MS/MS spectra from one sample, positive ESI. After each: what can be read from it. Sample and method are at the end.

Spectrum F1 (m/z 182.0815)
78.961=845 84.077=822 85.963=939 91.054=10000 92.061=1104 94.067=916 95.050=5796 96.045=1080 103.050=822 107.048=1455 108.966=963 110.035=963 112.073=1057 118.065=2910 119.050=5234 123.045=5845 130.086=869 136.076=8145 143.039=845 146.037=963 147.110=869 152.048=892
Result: Likely Tyrosine, NC(Cc1ccc(O)cc1)C(=O)O (C9H11NO3, [M+H]+). Likely class: Carboxylic acids and derivatives. (p = 0.84). Observed at 0.4 min.
Peak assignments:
91.054 C7H7+ benzyl/tropylium
95.050 C6H7O+ (*c1ccc(O)cc1)
96.045 C5H6NO+ (loss of C4H6O2)
118.065 C8H8N+ (loss of CH2O2 + H2O)
119.050 C8H7O+ (loss of CH5NO2)
136.076 C8H10NO+ tyrosine immonium
Candidates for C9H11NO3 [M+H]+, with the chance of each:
Tyrosine, NC(Cc1ccc(O)cc1)C(=O)O: 0.84
not listed: 0.16

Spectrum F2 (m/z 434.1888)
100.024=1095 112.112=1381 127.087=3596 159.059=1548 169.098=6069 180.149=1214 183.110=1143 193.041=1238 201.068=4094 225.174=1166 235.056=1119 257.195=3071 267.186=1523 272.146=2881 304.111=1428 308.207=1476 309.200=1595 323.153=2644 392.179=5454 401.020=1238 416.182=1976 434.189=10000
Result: Likely formula C17H31N5O4S2 ([M+H]+, ion C17H32N5O4S2+). This scan alone may not settle the call. (p = 0.77). Observed at 0.5 min.
Peak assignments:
112.112 C7H14N+
127.087 C6H11N2O+
159.059 C6H11N2OS+
169.098 C8H13N2O2+
180.149 C10H18N3+
183.110 C4H15N4O4+
201.068 C6H11N5OS+•
267.186 C10H27N4O2S+
308.207 C15H26N5O2+
323.153 C15H23N4O2S+
392.179 C15H30N5O3S2+ (loss of C2H2O)
416.182 C17H30N5O3S2+ (loss of H2O)
434.189 C17H32N5O4S2+ precursor

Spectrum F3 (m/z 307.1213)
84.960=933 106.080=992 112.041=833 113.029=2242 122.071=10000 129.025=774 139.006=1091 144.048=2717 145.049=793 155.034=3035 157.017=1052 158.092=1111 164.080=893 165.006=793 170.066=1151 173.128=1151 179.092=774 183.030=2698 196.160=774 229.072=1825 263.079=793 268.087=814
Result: Best ion formula, uncertain: C14H19N4O2S+. This scan alone may not settle the call. (p = 0.77). Observed at 0.6 min.
Peak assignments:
112.041 C5H6NO2+
122.071 C6H8N3+
144.048 C6H10NOS+
179.092 C8H11N4O+
229.072 C11H9N4O2+ (loss of C3H10S)
Candidates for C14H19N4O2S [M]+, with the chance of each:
CC(=O)OCCc1sc[n+](Cc2cnc(C)nc2N)c1C: 0.25
CC(=O)Nc1ccc(C[n+]2csc(CCO)c2C)c(N)n1: 0.09
not listed: 0.66

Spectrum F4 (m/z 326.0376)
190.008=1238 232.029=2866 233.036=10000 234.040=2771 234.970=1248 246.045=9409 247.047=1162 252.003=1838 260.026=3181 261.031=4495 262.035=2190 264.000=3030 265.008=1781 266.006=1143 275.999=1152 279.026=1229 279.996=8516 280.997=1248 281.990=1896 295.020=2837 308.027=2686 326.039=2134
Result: Likely Urothion, CSc1c(C(O)CO)sc2nc3nc(N)[nH]c(=O)c3nc12 (C11H11N5O3S2, [M+H]+). (p = 0.77). Observed at 1.7 min.
Peak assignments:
232.029 C9H6N5OS+ (loss of C2H6O2S)
233.036 C9H7N5OS+•
246.045 C10H8N5OS+ (loss of CH4O2S)
252.003 C10H8N2O2S2+•
260.026 C7H10N5O2S2+ (loss of C4H2O)
261.031 C10H7N5O2S+•
264.000 C9H6N5OS2+ (*c1sc2nc3nc(N)[nH]c(=O)c3nc2c1SC)
265.008 C9H7N5OS2+•
266.006 C10H8N3O2S2+ (loss of CH4N2O)
279.026 C10H9N5OS2+•
279.996 C9H6N5O2S2+ (loss of C2H6O)
281.990 C9H6N4O3S2+•
295.020 C10H9N5O2S2+•
308.027 C11H10N5O2S2+ (loss of H2O)
326.039 C11H12N5O3S2+ precursor
Candidates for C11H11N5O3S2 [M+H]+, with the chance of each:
Urothion, CSc1c(C(O)CO)sc2nc3nc(N)[nH]c(=O)c3nc12: 0.77
not listed: 0.23

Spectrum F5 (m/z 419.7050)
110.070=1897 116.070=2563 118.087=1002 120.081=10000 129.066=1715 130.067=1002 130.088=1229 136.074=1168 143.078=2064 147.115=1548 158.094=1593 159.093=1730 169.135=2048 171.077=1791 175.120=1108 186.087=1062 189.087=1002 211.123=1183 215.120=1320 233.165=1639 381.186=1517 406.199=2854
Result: By mass alone: 169.135 C9H17N2O+, 120.081 C8H10N+, 118.087 C5H12NO2+, 116.070 C5H10NO2+. Commonly read as 120.081 (phenylalanine immonium), though other structures fit. Formula: undetermined. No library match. Observed at 1.7 min.

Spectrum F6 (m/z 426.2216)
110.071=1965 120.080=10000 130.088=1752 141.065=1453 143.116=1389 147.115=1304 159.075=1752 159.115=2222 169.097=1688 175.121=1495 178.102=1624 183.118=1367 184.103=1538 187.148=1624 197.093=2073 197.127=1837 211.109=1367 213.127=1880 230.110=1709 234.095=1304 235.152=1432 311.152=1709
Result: By mass alone: 120.080 C8H10N+, 110.071 C5H8N3+. Commonly read as 120.080 (phenylalanine immonium), 110.071 (histidine immonium), though other structures fit. Formula: undetermined. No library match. Observed at 1.8 min.

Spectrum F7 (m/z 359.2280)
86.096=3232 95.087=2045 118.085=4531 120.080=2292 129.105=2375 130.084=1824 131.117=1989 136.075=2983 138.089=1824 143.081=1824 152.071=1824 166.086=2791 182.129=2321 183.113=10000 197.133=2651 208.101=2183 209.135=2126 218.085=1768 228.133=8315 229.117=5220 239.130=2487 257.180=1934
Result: Likely formula C16H30N4O5 ([M+H]+, ion C16H31N4O5+). This scan alone may not settle the call. (p = 0.93). Observed at 1.8 min.
Peak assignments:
86.096 C5H12N+
95.087 C7H11+
120.080 C8H10N+
136.075 C8H10NO+
138.089 C6H10N4+•
143.081 C6H11N2O2+
152.071 C8H10NO2+
166.086 C9H12NO2+
182.129 C9H16N3O+
183.113 C9H15N2O2+
228.133 C10H18N3O3+
Candidates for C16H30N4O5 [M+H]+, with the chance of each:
Ile-Gln-Val, CCC(C)C(N)C(=O)NC(CCC(N)=O)C(=O)NC(C(=O)O)C(C)C: 0.17
Leu-Gln-Val, CC(C)CC(N)C(=O)NC(CCC(N)=O)C(=O)NC(C(=O)O)C(C)C: 0.08
not listed: 0.75

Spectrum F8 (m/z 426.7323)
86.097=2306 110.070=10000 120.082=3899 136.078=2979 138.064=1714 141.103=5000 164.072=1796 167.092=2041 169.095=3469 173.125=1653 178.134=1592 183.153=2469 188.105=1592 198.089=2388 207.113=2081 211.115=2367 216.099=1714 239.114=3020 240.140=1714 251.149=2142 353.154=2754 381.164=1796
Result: By mass alone: 141.103 C7H13N2O+, 120.082 C8H10N+, 86.097 C5H12N+. Commonly read as 120.082 (phenylalanine immonium), 86.097 (leucine or isoleucine immonium), though other structures fit. Formula: undetermined. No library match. Observed at 1.8 min.

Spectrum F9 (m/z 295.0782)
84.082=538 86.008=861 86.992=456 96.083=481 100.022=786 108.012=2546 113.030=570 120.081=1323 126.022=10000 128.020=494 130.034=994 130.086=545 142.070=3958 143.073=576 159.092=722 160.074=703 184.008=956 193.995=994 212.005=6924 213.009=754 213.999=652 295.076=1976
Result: Likely formula C10H18N2O4S2 ([M+H]+, ion C10H19N2O4S2+). (p = 0.71). Observed at 1.9 min.
Peak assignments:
84.082 C5H10N+
100.022 C4H6NS+
108.012 C2H6NO2S+
120.081 C8H10N+
126.022 C2H8NO3S+
130.086 C6H12NO2+
142.070 C7H12NS+
159.092 C10H11N2+
193.995 C5H8NO3S2+
212.005 C5H10NO4S2+ (loss of C5H9N)
213.999 C8H8NO2S2+ (loss of C2H11NO2)
295.076 C10H19N2O4S2+ precursor
Candidates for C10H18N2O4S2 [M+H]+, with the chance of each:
CCC(C)C1=NC(C(=O)NCCS(=O)(=O)O)CS1: 0.50
not listed: 0.50

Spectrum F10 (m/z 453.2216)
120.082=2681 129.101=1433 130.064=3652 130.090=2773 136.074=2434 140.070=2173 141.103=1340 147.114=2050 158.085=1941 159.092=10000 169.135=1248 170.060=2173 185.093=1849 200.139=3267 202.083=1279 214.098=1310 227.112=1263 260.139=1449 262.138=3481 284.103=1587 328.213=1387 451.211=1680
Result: By mass alone: 169.135 C9H17N2O+, 159.092 C10H11N2+, 141.103 C7H13N2O+, 120.082 C8H10N+. Commonly read as 159.092 (tryptophan immonium), 120.082 (phenylalanine immonium), though other structures fit. Formula: undetermined. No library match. Observed at 1.9 min.

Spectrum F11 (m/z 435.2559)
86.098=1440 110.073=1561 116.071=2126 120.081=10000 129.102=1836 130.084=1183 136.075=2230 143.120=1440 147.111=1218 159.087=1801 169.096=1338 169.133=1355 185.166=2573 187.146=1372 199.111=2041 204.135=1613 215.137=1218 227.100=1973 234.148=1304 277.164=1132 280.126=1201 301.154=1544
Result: By mass alone: 120.081 C8H10N+, 116.071 C5H10NO2+. Commonly read as 120.081 (phenylalanine immonium), though other structures fit. Formula: undetermined. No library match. Observed at 1.9 min.

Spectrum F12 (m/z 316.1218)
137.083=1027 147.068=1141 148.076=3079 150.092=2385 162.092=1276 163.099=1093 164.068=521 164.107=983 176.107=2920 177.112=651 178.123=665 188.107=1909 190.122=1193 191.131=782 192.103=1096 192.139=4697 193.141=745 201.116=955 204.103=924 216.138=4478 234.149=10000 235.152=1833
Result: By mass alone: 150.092 C9H12NO+. Candidate ion formulas, none certain: C14H22NO5S+ (score 0.08, explains 88%). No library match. Observed at 1.9 min.

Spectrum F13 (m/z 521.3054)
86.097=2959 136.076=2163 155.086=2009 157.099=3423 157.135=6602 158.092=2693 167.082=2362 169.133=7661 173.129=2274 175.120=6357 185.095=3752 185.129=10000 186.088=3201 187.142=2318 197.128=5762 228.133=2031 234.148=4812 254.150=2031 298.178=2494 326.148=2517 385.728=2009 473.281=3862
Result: By mass alone: 157.135 C8H17N2O+, 155.086 C12H11+, 86.097 C5H12N+. Commonly read as 86.097 (leucine or isoleucine immonium), though other structures fit. Formula: undetermined. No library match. Observed at 1.9 min.

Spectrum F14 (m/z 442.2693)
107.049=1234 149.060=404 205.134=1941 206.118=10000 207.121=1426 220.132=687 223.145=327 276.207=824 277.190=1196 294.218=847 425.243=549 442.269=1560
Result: Likely formula C25H35N3O4 ([M+H]+, ion C25H36N3O4+). (p = 0.88). Observed at 1.9 min.
Peak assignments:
107.049 C7H7O+
149.060 C9H9O2+
205.134 C12H17N2O+
206.118 C12H16NO2+
220.132 C13H18NO2+
276.207 C16H26N3O+
277.190 C16H25N2O2+
294.218 C16H28N3O2+
425.243 C25H33N2O4+ (loss of NH3)
442.269 C25H36N3O4+ precursor
Candidates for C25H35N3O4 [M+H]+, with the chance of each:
NCCCCN(CCCNC(=O)CCc1ccc(O)cc1)C(=O)CCc1ccc(O)cc1 (in silico): 0.11
O=C(CCc1ccc(O)cc1)NCCCCNCCCNC(=O)CCc1ccc(O)cc1 (in silico): 0.05
not listed: 0.84

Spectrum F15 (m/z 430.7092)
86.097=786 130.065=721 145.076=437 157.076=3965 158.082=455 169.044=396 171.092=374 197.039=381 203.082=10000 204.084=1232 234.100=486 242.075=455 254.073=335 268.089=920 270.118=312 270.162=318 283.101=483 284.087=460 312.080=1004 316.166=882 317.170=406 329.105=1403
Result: By mass alone: 157.076 C10H9N2+, 130.065 C9H8N+, 86.097 C5H12N+. Formula: undetermined. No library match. Observed at 2.0 min.

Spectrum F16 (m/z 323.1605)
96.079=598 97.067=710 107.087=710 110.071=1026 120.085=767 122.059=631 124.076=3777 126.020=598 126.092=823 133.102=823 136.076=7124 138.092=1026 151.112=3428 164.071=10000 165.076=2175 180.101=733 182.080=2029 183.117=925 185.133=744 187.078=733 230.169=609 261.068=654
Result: Best ion formula, uncertain: C16H23N2O5+. (p = 0.52). Observed at 2.0 min.
Peak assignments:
124.076 C7H10NO+
126.020 C5H4NO3+
126.092 C7H12NO+
133.102 C10H13+
136.076 C8H10NO+
138.092 C8H12NO+
151.112 C10H15O+
164.071 C9H10NO2+
183.117 C14H15+
185.133 C14H17+

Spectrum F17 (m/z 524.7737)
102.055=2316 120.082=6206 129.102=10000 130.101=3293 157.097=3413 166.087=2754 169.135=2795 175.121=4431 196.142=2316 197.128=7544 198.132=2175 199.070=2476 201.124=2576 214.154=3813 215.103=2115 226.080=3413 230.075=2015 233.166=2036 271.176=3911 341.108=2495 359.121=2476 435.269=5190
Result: By mass alone: 169.135 C9H17N2O+, 120.082 C8H10N+, 102.055 C4H8NO2+. Commonly read as 120.082 (phenylalanine immonium), though other structures fit. Formula: undetermined. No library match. Observed at 2.0 min.

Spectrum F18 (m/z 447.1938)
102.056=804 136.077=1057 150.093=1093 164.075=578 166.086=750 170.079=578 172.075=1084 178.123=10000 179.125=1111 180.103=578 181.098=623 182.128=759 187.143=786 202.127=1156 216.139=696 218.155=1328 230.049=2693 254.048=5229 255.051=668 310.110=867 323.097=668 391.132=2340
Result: Mass differences fit C4H8 to 391.132. By mass alone: 150.093 C9H12NO+, 136.077 C8H10NO+, 102.056 C4H8NO2+. Formula: undetermined. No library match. Observed at 2.0 min.

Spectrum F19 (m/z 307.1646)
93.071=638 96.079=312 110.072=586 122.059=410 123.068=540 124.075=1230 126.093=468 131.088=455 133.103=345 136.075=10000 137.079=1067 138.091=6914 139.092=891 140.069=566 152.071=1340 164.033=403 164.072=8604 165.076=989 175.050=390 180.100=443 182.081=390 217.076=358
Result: Best ion formula, uncertain: C16H23N2O4+. This scan alone may not settle the call. (p = 0.73). Observed at 2.0 min.
Peak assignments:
93.071 C7H9+
122.059 C7H8NO+
124.075 C7H10NO+
136.075 C8H10NO+
138.091 C8H12NO+
152.071 C8H10NO2+
164.072 C9H10NO2+

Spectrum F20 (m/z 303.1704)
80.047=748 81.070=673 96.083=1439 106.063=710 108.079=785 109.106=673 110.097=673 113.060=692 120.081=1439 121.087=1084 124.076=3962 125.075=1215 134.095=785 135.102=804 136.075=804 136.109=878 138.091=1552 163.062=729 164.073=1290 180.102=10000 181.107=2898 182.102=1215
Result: Best ion formula, uncertain: C17H23N2O3+. (p = 0.54). Observed at 2.0 min.
Peak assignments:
81.070 C6H9+
110.097 C7H12N+
113.060 C6H9O2+
120.081 C8H10N+
121.087 C5H13O3+
124.076 C7H10NO+
135.102 C6H15O3+
136.075 C8H10NO+
138.091 C8H12NO+
180.102 C10H14NO2+

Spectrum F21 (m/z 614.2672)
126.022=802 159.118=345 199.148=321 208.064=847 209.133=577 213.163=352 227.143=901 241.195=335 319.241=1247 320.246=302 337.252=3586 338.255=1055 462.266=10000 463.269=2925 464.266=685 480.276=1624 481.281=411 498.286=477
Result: Best ion formula, uncertain: C26H48NO11S2+. This ion alone may not settle the call. (p = 0.51). Observed at 2.1 min.
Peak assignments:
126.022 C2H8NO3S+
208.064 C7H14NO4S+
209.133 C16H17+
227.143 C16H19O+
319.241 C24H31+
337.252 C24H33O+

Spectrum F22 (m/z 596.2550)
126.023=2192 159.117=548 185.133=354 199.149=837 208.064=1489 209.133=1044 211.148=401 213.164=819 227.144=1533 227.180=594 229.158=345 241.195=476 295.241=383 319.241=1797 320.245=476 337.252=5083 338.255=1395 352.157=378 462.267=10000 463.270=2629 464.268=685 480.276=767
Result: Tentatively 3-Sulfocholyltaurine, CC(CCC(=O)NCCS(=O)(=O)O)C1CCC2C3C(O)CC4CC(OS(=O)(=O)O)CCC4(C)C3CC(O)C12C or a related isomer (C26H45NO10S2, [M+H]+). (p = 0.53). Observed at 2.1 min.
Peak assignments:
126.023 C2H8NO3S+
159.117 C12H15+
199.149 C15H19+
208.064 C7H14NO4S+
209.133 C16H17+
211.148 C16H19+
213.164 C16H21+
227.144 C16H19O+
227.180 C17H23+
241.195 C18H25+
319.241 C24H31+
337.252 C24H33O+
Candidates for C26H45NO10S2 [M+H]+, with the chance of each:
3-Sulfocholyltaurine, CC(CCC(=O)NCCS(=O)(=O)O)C1CCC2C3C(O)CC4CC(OS(=O)(=O)O)CCC4(C)C3CC(O)C12C: 0.40
CC(CCC(=O)NCCS(=O)(=O)O)C1CCC2C3C(OS(=O)(=O)O)CC4CC(O)CCC4(C)C3CC(O)C12C: 0.13
CC(CCC(=O)NCCS(=O)(=O)O)C1CCC2C3C(OS(=O)(=O)O)C(O)C4CC(O)CCC4(C)C3CCC12C: 0.06
not listed: 0.41

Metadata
Organism: Mus musculus
Instrument: impact
Material: feces
Genotype: ApoE knockout
Study: ApoE-Knockout Mice Hypoxia Antibiotics
